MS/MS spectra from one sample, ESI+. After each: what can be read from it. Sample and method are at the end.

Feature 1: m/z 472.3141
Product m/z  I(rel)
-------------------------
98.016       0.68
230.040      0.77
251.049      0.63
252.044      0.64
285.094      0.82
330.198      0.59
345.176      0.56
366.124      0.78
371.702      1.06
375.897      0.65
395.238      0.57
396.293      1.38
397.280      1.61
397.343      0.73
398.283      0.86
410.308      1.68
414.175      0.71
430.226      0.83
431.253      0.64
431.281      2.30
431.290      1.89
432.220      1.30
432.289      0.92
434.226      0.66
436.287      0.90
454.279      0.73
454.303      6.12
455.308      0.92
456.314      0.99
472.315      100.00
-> Neutral losses: H2O to 454.303, C2H5NO2 to 397.280. Formula candidates: C25H43N3NaO4+ (score 0.77, explains 74%). Top candidate: [M+Na]+ of C25H43N3O4. If C25H43N3NaO4+: peaks explained: 454.303 C25H41N3NaO3+, 431.281 C23H40N2NaO4+, 398.283 C24H36N3O2+, 345.176 C17H26N2NaO4+, 230.040 C10H9NNaO4+. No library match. Eluted at 602 s. Collision energy 15.

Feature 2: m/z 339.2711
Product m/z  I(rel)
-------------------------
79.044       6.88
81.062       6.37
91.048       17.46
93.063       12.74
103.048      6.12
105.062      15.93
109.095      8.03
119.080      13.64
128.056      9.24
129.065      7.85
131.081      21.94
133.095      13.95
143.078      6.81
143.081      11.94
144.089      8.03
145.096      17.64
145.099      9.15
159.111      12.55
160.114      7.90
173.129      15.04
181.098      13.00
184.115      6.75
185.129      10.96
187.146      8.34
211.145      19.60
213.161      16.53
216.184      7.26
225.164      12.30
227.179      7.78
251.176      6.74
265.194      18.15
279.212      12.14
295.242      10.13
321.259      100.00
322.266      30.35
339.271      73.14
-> Neutral losses: H2O to 321.259. Formula candidates: C24H35O+ (score 0.50, explains 40%). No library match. Eluted at 602 s. Collision energy 15.

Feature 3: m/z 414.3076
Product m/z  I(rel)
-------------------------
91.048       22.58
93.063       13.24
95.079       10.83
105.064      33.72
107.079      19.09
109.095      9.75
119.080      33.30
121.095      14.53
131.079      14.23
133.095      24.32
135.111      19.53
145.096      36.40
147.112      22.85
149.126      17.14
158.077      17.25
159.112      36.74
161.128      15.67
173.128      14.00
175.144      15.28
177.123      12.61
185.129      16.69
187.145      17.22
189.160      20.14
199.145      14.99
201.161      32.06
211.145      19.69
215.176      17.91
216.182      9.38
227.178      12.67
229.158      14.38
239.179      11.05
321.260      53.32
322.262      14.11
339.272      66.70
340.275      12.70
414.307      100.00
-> Neutral losses: C2H5NO2 to 339.272. No formula scored well. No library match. Eluted at 603 s. Collision energy 15.

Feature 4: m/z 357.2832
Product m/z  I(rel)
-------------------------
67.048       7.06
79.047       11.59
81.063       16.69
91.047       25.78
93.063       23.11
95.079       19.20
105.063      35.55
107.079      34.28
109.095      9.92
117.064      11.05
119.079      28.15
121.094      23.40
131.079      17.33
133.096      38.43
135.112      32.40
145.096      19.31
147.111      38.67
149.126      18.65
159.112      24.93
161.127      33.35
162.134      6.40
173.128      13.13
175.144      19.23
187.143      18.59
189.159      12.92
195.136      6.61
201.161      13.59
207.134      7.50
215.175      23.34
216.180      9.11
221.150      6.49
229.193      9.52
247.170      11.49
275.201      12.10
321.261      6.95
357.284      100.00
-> Neutral losses: 2 H2O to 321.261. No formula scored well. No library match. Eluted at 603 s. Collision energy 15.

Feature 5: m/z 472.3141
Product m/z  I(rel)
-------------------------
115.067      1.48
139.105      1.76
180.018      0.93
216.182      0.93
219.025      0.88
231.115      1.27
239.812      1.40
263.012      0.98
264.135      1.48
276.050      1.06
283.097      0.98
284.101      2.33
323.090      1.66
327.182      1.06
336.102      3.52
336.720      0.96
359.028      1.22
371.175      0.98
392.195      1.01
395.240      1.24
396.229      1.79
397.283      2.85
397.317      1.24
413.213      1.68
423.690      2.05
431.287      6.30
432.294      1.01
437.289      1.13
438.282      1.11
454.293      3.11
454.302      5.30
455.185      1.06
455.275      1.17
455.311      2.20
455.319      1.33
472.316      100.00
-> Neutral losses: H2O to 454.302, C2H5NO2 to 397.283. No formula scored well. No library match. Eluted at 603 s. Collision energy 15.

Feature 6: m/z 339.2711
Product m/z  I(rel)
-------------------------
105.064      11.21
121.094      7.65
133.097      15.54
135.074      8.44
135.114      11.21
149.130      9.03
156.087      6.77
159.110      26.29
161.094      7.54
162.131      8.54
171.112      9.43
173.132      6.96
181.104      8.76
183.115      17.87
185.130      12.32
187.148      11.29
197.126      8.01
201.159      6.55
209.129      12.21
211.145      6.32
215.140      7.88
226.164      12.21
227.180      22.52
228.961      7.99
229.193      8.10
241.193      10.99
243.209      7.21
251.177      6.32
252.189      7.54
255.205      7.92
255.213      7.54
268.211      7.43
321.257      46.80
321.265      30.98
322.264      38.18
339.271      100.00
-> Neutral losses: H2O to 321.257. No formula scored well. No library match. Eluted at 603 s. Collision energy 15.

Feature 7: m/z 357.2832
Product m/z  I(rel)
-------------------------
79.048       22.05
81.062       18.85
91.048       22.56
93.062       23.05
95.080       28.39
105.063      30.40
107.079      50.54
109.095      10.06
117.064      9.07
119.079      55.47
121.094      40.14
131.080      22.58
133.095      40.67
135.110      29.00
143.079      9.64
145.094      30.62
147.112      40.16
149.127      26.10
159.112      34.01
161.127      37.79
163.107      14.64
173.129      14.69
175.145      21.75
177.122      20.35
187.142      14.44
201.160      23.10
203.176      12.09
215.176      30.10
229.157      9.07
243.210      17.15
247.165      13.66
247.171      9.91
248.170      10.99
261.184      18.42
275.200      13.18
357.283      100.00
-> No formula scored well. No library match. Eluted at 604 s. Collision energy 15.

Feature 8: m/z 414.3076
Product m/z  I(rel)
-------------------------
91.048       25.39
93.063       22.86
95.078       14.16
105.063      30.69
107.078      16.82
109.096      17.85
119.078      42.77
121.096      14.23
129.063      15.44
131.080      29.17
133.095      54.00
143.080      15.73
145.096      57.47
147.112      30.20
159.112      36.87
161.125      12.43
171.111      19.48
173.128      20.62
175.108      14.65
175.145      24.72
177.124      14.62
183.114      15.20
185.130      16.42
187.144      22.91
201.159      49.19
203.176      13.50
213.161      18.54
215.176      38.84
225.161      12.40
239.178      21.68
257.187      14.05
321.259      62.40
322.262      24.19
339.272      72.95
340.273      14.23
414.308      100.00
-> No formula scored well. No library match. Eluted at 604 s. Collision energy 15.

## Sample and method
Mass spectrometer: Waters SYNAPT G2-S
